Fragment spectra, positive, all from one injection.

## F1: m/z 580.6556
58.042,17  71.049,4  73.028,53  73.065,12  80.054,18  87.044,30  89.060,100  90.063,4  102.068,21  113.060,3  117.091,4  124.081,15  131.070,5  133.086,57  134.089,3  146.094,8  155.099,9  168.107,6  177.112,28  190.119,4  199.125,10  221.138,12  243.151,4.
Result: Fragments with one fitting formula: 133.086 C6H13O3+, 131.070 C6H11O3+, 89.060 C4H9O2+, 87.044 C4H7O2+, 73.065 C4H9O+, 73.028 C3H5O2+. Observed at 5.9 min.

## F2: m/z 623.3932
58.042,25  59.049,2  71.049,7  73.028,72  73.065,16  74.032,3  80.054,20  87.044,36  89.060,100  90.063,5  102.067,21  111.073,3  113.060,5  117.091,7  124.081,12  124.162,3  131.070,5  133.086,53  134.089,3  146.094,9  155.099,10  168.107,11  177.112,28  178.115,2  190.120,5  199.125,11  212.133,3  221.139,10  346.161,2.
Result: Fragments with one fitting formula: 133.086 C6H13O3+, 117.091 C6H13O2+, 113.060 C6H9O2+, 89.060 C4H9O2+, 87.044 C4H7O2+, 73.065 C4H9O+, 73.028 C3H5O2+, 71.049 C4H7O+. Observed at 5.9 min.

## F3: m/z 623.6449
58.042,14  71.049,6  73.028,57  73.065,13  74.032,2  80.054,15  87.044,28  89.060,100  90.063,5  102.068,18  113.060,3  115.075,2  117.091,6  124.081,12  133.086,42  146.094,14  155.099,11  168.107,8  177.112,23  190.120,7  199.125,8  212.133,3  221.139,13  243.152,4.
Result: Fragments with one fitting formula: 133.086 C6H13O3+, 117.091 C6H13O2+, 89.060 C4H9O2+, 87.044 C4H7O2+, 73.065 C4H9O+, 73.028 C3H5O2+, 71.049 C4H7O+. Observed at 5.9 min.

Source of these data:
Organism: Homo sapiens
Mass spectrometer: Q Exactive
Clinical group: cystic fibrosis
Treatment: after Trikafta
Dataset: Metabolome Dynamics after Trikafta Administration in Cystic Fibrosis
